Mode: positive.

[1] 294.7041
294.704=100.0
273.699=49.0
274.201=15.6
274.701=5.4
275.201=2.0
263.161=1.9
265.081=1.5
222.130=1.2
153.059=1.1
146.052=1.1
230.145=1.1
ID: Likely inorganic or metal-containing ion. A better scan would help confirm this. (p = 0.75). Observed at 10.6 min.

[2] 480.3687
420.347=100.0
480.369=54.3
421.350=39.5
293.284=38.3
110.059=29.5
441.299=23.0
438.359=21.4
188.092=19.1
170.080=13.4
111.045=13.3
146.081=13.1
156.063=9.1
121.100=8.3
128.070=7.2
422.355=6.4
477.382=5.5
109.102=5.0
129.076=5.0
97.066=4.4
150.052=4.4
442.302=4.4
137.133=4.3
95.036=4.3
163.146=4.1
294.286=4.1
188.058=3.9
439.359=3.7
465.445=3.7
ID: Best ion formula, uncertain: C28H50NO5+. (p = 0.78). Observed at 10.4 min.
Peak assignments: 109.102 = C8H13+; 110.059 = C6H8NO+; 111.045 = C6H7O2+; 121.100 = C9H13+; 128.070 = C6H10NO2+; 137.133 = C10H17+; 146.081 = C6H12NO3+; 170.080 = C8H12NO3+; 188.092 = C8H14NO4+; 293.284 = C20H37O+ (loss of C8H13NO4); 420.347 = C26H46NO3+ (loss of C2H4O2); 438.359 = C26H48NO4+ (loss of C2H2O); 480.369 = precursor

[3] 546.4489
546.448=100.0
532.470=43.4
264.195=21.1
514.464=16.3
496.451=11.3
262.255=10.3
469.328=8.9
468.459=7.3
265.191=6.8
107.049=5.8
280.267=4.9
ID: Best ion formula, uncertain: C32H61NNaO4+. This ion alone may not settle the call. Observed at 11.1 min.

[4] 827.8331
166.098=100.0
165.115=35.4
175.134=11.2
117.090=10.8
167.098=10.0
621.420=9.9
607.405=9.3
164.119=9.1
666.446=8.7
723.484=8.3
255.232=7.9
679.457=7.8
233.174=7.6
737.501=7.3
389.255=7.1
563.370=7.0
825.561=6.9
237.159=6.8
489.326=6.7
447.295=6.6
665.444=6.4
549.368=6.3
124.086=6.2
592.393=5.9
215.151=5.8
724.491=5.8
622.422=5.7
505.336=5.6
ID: Small ions: 124.086 C6H10N3+. No formula scored well. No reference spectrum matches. Observed at 11.4 min.

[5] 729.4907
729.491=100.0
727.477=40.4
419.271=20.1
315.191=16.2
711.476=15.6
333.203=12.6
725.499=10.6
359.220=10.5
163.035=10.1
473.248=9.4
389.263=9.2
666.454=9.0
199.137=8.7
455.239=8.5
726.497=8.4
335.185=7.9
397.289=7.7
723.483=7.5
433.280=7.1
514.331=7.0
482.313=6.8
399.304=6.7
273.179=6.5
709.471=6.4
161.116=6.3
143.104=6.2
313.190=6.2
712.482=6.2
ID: Mass differences fit H2O to 711.476. No formula scored well. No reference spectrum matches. Observed at 10.4 min.

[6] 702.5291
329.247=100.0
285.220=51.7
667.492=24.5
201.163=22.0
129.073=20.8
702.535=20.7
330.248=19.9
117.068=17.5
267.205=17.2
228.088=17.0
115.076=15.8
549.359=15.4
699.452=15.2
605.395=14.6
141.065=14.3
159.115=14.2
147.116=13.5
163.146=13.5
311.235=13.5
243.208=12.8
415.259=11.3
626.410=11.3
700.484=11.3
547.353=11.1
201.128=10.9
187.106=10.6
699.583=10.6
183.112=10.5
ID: Mass differences fit H2O + NH3 to 667.492. Small ions: 147.116 C11H15+. No formula scored well. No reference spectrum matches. Observed at 10.5 min.

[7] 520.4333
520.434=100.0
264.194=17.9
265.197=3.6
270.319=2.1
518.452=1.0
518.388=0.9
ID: Best ion formula, uncertain: C30H59NNaO4+. (p = 0.51). Observed at 11.0 min.

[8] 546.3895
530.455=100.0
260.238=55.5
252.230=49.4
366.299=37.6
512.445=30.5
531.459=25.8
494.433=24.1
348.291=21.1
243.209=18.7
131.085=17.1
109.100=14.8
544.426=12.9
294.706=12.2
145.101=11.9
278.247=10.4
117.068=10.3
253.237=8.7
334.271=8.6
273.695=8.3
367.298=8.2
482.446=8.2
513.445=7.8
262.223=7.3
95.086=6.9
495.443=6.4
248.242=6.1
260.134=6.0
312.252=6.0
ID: Small ions: 145.101 C11H13+, 131.085 C10H11+, 95.086 C7H11+. No formula scored well. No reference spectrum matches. Observed at 10.6 min.

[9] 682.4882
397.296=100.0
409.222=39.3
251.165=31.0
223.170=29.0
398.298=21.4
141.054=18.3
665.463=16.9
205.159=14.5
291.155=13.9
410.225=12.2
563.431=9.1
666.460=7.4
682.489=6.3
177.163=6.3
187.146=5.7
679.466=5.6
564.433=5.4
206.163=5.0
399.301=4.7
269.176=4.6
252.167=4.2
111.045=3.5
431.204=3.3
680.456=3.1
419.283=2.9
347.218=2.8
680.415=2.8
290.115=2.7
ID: Best ion formula, uncertain: C38H68NO9+. (p = 0.51). Observed at 10.4 min.
Peak assignments: 141.054 = C7H9O3+; 177.163 = C13H21+; 205.159 = C14H21O+; 223.170 = C14H23O2+; 251.165 = C15H23O3+; 269.176 = C15H25O4+; 397.296 = C23H41O5+; 409.222 = C22H33O7+; 563.431 = C34H59O6+ (loss of C4H9NO3); 665.463 = C38H65O9+ (loss of NH3); 666.460 = C37H64NO9+ (loss of CH4); 682.489 = precursor

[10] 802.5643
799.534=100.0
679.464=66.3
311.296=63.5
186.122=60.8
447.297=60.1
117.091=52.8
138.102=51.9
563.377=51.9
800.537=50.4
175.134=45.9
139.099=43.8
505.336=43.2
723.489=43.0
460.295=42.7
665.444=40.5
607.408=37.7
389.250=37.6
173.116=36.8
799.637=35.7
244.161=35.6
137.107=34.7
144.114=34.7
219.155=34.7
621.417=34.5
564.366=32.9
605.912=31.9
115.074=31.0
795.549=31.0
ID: Small ions: 138.102 C7H12N3+, 137.107 C8H13N2+. No formula scored well. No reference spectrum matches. Observed at 11.3 min.

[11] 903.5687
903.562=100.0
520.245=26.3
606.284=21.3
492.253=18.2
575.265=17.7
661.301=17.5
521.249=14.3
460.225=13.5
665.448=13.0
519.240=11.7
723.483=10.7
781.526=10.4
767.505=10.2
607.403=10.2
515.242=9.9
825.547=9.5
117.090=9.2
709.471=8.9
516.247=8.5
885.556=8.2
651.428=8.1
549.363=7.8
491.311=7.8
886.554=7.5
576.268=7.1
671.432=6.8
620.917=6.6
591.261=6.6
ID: Best ion formula, uncertain: C55H75N4O7+. Likely class: Tetrapyrroles and derivatives. A better scan would help confirm this. (p = 0.76). Observed at 10.8 min.
Peak assignments: 491.311 = C27H43N2O6+; 492.253 = C33H34NO3+; 516.247 = C30H34N3O5+; 521.249 = C29H35N3O6+•; 549.363 = C29H49N4O6+; 575.265 = C35H35N4O4+; 591.261 = C35H35N4O5+; 606.284 = C38H40NO6+; 661.301 = C39H41N4O6+; 885.556 = C55H73N4O6+ (loss of H2O); 886.554 = C55H74N4O6+•; 903.562 = precursor

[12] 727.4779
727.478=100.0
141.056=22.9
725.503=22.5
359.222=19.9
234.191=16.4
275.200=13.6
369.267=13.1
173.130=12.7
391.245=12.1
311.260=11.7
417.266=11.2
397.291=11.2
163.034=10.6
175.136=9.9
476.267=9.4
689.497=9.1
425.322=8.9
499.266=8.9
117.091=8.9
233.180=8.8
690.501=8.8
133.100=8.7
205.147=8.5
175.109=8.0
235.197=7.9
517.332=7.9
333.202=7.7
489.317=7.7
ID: Small ions: 117.091 C6H13O2+. No formula scored well. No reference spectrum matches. Observed at 10.4 min.

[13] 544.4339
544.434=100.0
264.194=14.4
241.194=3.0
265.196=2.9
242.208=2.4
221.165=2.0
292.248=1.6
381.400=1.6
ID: Best ion formula, uncertain: C32H59NNaO4+. This ion alone may not settle the call. (p = 0.69). Observed at 10.4 min.
Peak assignments: 292.248 = C15H34NO4+; 544.434 = precursor

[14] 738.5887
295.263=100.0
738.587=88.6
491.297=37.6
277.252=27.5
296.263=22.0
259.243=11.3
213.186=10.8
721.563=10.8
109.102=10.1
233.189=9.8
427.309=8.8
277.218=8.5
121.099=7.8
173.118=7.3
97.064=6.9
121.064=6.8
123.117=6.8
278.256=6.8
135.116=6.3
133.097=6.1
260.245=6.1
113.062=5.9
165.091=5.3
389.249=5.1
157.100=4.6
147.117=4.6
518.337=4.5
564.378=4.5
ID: Composition C43H80NO8+; not identified further. Likely class: Sphingolipids. A better scan would help confirm this. (p = 0.91). Observed at 11.2 min.
Peak assignments: 97.064 = C6H9O+; 109.102 = C8H13+; 121.064 = C8H9O+; 123.117 = C9H15+; 135.116 = C10H15+; 147.117 = C11H15+; 165.091 = C10H13O2+; 173.118 = C9H17O3+; 213.186 = C13H25O2+; 233.189 = C16H25O+; 259.243 = C19H31+; 277.252 = C19H33O+; 295.263 = C19H35O2+; 389.249 = C27H33O2+; 721.563 = C43H77O8+ (loss of NH3); 738.587 = precursor

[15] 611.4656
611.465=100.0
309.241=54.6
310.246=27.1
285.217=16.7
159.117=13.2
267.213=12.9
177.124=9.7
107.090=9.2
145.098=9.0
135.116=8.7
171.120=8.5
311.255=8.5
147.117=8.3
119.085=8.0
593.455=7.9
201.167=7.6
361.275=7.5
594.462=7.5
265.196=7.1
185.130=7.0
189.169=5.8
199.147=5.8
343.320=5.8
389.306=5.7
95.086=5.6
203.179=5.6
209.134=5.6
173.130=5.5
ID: Best ion formula, uncertain: C39H63O5+. (p = 0.60). Observed at 10.3 min.
Peak assignments: 95.086 = C7H11+; 119.085 = C9H11+; 135.116 = C10H15+; 147.117 = C11H15+; 159.117 = C12H15+; 199.147 = C15H19+; 203.179 = C15H23+; 265.196 = C20H25+; 309.241 = C19H33O3+; 343.320 = C21H43O3+; 361.275 = C23H37O3+; 389.306 = C25H41O3+; 593.455 = C39H61O4+ (loss of H2O); 594.462 = C39H62O4+•; 611.465 = precursor

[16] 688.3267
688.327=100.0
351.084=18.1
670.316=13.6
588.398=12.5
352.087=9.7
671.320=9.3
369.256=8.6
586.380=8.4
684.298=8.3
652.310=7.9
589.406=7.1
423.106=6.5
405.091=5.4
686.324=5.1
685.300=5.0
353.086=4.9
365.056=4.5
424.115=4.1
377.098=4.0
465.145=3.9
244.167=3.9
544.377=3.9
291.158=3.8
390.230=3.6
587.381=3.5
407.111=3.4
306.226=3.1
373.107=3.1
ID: Mass differences fit H2O to 670.316. No formula scored well. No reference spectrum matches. Observed at 10.6 min.

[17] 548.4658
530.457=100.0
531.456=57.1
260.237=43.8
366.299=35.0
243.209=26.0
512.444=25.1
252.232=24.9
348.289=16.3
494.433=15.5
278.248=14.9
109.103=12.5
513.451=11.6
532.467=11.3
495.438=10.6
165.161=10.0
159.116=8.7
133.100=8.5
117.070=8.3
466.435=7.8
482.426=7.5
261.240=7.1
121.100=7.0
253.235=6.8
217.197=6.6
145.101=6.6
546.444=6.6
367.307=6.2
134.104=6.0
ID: A weak lead: Cer 34:4;O3, C34H61NO4, [M+H]+. (p = 0.75). Observed at 10.7 min.
Peak assignments: 117.070 = C9H9+; 133.100 = C10H13+; 145.101 = C11H13+; 243.209 = C18H27+; 252.232 = C16H30NO+; 260.237 = C18H30N+; 278.248 = C18H32NO+; 348.289 = C22H38NO2+; 366.299 = C22H40NO3+ (loss of C12H22O); 495.438 = C31H59O4+ (loss of C3H3N); 512.444 = C34H58NO2+ (loss of 2 H2O); 513.451 = C34H59NO2+•; 530.457 = C34H60NO3+ (loss of H2O)

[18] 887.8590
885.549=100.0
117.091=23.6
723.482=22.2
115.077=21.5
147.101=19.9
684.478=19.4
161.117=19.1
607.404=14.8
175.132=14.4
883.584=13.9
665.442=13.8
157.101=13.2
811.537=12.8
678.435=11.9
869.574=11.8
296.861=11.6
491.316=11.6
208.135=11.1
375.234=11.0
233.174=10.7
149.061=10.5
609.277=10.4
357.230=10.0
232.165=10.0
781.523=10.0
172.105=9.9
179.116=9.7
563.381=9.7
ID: Small ions: 157.101 C12H13+, 117.091 C6H13O2+. No formula scored well. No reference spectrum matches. Observed at 10.5 min.

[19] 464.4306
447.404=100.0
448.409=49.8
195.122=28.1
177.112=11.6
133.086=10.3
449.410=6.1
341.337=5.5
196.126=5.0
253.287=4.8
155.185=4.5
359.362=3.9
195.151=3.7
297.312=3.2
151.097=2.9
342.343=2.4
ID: C26H58NO5+; most likely C26H54O5 as [M+NH4]+. No structure assigned. A better scan would help confirm this. (p = 0.89). Observed at 10.3 min.
Peak assignments: 195.122 = C8H19O5+; 447.404 = C26H55O5+ (loss of NH3)
Ranked candidates for C26H54O5 [M+NH4]+: 2-[2-[2-(2-octadecoxyethoxy)ethoxy]ethoxy]ethanol, CCCCCCCCCCCCCCCCCCOCCOCCOCCOCCO: 0.45; not listed: 0.55

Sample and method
Source: Cyanobacteria
Mass spectrometer: maXis
Project: Cyanobacteria Plate 32 33 34
